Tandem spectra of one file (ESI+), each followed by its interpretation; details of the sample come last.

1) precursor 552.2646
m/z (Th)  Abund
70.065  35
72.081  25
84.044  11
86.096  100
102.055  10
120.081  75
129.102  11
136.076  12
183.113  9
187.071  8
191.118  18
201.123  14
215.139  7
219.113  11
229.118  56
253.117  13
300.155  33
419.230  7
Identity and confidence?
Likely formula C23H39N5O9 ([M+Na]+, ion C23H39N5NaO9+). This ion alone may not settle the call. RT = 113 s.
Peaks: 419.230 = C21H31N4O5+ | 300.155 = C13H22N3O5+ | 253.117 = C12H17N2O4+ | 229.118 = C10H17N2O4+ | 219.113 = C12H15N2O2+ | 215.139 = C10H19N2O3+ | 201.123 = C9H17N2O3+ | 191.118 = C11H15N2O+ | 187.071 = C7H11N2O4+ | 183.113 = C9H15N2O2+ | 136.076 = C8H10NO+ | 129.102 = C6H13N2O+ | 120.081 = C8H10N+ | 102.055 = C4H8NO2+ | 86.096 = C5H12N+ | 84.044 = C4H6NO+ | 72.081 = C4H10N+ | 70.065 = C4H8N+

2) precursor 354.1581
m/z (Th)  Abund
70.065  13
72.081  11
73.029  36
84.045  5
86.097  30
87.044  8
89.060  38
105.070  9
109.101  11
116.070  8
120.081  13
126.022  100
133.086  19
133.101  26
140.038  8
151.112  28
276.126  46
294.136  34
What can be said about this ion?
Ranked ion formulas (unconfirmed): C14H28NO7S+ 0.70. If C14H28NO7S+: fragment formulas: 294.136 C12H24NO5S+, 276.126 C12H22NO4S+, 151.112 C10H15O+, 140.038 C3H10NO3S+, 133.101 C10H13+, 133.086 C6H13O3+, 126.022 C2H8NO3S+, 120.081 C8H10N+, 116.070 C5H10NO2+, 109.101 C8H13+, 105.070 C8H9+, 89.060 C4H9O2+, 87.044 C4H7O2+, 86.097 C5H12N+, 84.045 C4H6NO+, 73.029 C3H5O2+, 72.081 C4H10N+, 70.065 C4H8N+. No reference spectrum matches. RT = 117 s

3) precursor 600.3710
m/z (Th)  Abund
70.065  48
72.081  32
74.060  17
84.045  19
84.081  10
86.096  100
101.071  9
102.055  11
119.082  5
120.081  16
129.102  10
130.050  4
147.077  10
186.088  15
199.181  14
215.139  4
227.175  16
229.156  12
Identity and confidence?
By mass alone: 147.077 C5H11N2O3+, 129.102 C6H13N2O+, 120.081 C8H10N+, 119.082 C4H11N2O2+, 102.055 C4H8NO2+, 101.071 C4H9N2O+, 86.096 C5H12N+, 84.081 C5H10N+, 84.045 C4H6NO+, 74.060 C3H8NO+, 72.081 C4H10N+, 70.065 C4H8N+. Formula: undetermined. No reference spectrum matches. RT = 122 s

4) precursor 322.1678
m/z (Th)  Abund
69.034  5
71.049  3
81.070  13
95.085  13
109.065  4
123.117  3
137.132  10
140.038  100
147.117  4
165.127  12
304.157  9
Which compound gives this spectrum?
Likely formula C14H27NO5S ([M+H]+, ion C14H28NO5S+). RT = 129 s.
Peaks: 304.157 = C14H26NO4S+ | 165.127 = C11H17O+ | 147.117 = C11H15+ | 140.038 = C3H10NO3S+ | 137.132 = C10H17+ | 109.065 = C7H9O+ | 95.085 = C7H11+ | 81.070 = C6H9+ | 69.034 = C4H5O+

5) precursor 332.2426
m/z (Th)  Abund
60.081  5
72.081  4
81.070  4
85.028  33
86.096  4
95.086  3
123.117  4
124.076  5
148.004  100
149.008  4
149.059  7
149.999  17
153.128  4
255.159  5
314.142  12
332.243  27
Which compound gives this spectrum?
The ion is C17H34NO5+. A better scan would help confirm this. RT = 134 s

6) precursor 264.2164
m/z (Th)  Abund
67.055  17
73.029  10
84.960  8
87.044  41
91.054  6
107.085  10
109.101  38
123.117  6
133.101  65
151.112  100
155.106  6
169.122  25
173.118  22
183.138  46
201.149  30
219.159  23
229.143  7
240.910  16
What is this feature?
Ion formula probably C13H30NO4+. RT = 142 s.
Peaks: 219.159 = C11H23O4+ | 201.149 = C11H21O3+ | 183.138 = C11H19O2+ | 169.122 = C10H17O2+ | 151.112 = C10H15O+ | 133.101 = C10H13+ | 123.117 = C9H15+ | 109.101 = C8H13+ | 107.085 = C8H11+ | 91.054 = C7H7+ | 87.044 = C4H7O2+ | 73.029 = C3H5O2+ | 67.055 = C5H7+

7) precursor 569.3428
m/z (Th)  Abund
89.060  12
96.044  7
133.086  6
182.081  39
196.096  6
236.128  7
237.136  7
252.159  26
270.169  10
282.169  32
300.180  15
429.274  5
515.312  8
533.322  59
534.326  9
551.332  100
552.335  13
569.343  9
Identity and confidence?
Likely formula C29H48N2O9 ([M+H]+, ion C29H49N2O9+). RT = 152 s.
Peaks: 569.343 = C29H49N2O9+ precursor | 551.332 = C29H47N2O8+ | 533.322 = C29H45N2O7+ | 515.312 = C29H43N2O6+ | 300.180 = C15H26NO5+ | 282.169 = C15H24NO4+ | 270.169 = C14H24NO4+ | 252.159 = C14H22NO3+ | 236.128 = C13H18NO3+ | 196.096 = C10H14NO3+ | 182.081 = C9H12NO3+ | 133.086 = C6H13O3+ | 96.044 = C5H6NO+ | 89.060 = C4H9O2+

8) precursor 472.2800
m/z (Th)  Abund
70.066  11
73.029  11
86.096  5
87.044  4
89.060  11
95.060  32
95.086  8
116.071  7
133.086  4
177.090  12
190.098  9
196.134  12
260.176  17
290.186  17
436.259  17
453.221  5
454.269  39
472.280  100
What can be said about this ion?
Ion formula probably C26H38N3O5+. RT = 155 s.
Peaks: 472.280 = C26H38N3O5+ precursor | 454.269 = C26H36N3O4+ | 436.259 = C26H34N3O3+ | 290.186 = C16H24N3O2+ | 260.176 = C15H22N3O+ | 196.134 = C11H18NO2+ | 190.098 = C10H12N3O+ | 177.090 = C9H11N3O+• | 116.071 = C5H10NO2+ | 95.086 = C7H11+ | 95.060 = C5H7N2+ | 87.044 = C4H7O2+ | 86.096 = C5H12N+ | 73.029 = C3H5O2+ | 70.066 = C4H8N+

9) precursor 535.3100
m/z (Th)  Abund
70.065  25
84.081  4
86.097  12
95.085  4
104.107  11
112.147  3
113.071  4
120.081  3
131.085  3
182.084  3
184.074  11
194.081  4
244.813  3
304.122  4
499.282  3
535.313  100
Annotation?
By mass alone: 131.085 C10H11+, 120.081 C8H10N+, 113.071 C5H9N2O+, 104.107 C5H14NO+, 95.085 C7H11+, 86.097 C5H12N+, 84.081 C5H10N+, 70.065 C4H8N+. Formula: undetermined. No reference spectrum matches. RT = 156 s

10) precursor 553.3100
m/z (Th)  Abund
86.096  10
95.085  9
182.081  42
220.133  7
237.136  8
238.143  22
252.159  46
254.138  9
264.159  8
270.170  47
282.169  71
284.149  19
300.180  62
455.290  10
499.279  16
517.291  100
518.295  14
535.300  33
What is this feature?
Likely formula C28H44N2O9 ([M+H]+, ion C28H45N2O9+). RT = 156 s.
Peaks: 535.300 = C28H43N2O8+ | 517.291 = C28H41N2O7+ | 499.279 = C28H39N2O6+ | 455.290 = C27H39N2O4+ | 300.180 = C15H26NO5+ | 284.149 = C14H22NO5+ | 282.169 = C15H24NO4+ | 270.170 = C14H24NO4+ | 264.159 = C15H22NO3+ | 254.138 = C13H20NO4+ | 252.159 = C14H22NO3+ | 238.143 = C13H20NO3+ | 220.133 = C13H18NO2+ | 182.081 = C9H12NO3+ | 95.085 = C7H11+ | 86.096 = C5H12N+

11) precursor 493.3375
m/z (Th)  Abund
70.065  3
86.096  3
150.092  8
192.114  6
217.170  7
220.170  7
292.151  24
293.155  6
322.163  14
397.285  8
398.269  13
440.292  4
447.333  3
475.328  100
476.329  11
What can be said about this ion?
Likely formula C26H44N4O5 ([M+H]+, ion C26H45N4O5+). RT = 156 s.
Peaks: 475.328 = C26H43N4O4+ | 398.269 = C25H36NO3+ | 397.285 = C25H37N2O2+ | 322.163 = C15H22N4O4+• | 220.170 = C14H22NO+ | 217.170 = C14H21N2+ | 192.114 = C10H14N3O+ | 150.092 = C9H12NO+

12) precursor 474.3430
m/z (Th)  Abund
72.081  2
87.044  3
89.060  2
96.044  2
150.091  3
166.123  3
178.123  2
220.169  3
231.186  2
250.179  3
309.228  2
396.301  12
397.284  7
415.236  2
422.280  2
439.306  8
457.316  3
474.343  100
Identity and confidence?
Losses from the precursor: NH3 to 457.316, H2O + NH3 to 439.306. By mass alone: 166.123 C10H16NO+, 150.091 C9H12NO+, 96.044 C5H6NO+, 89.060 C4H9O2+, 87.044 C4H7O2+, 72.081 C4H10N+. Formula: undetermined. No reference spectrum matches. RT = 157 s

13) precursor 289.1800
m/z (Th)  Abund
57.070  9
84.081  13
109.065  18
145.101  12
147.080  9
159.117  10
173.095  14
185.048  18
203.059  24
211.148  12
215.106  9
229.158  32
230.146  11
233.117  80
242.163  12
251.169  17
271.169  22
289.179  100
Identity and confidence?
Losses from the precursor: H2O to 271.169, C4H8 to 233.117, C2H4O2 to 229.158. By mass alone: 159.117 C12H15+, 145.101 C11H13+, 109.065 C7H9O+, 84.081 C5H10N+, 57.070 C4H9+. Formula: undetermined. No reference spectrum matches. RT = 159 s

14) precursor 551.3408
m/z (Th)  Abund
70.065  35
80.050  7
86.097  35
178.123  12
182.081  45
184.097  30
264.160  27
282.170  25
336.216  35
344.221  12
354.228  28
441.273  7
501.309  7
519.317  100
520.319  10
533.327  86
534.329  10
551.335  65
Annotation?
Losses from the precursor: CH4O to 519.317. By mass alone: 86.097 C5H12N+, 80.050 C5H6N+, 70.065 C4H8N+. Formula: undetermined. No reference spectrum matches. RT = 160 s

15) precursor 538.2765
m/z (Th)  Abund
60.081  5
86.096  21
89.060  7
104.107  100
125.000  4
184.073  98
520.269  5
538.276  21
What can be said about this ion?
By mass alone: 104.107 C5H14NO+, 89.060 C4H9O2+, 86.096 C5H12N+. Formula: undetermined. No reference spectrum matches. RT = 163 s

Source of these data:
Source given for the study: environmental samples
Mass spectrometer: Q Exactive
Preparation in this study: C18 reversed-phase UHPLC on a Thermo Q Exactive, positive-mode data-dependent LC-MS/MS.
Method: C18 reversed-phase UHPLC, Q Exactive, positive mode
Data set: EMP 500 Metabolomics
MassIVE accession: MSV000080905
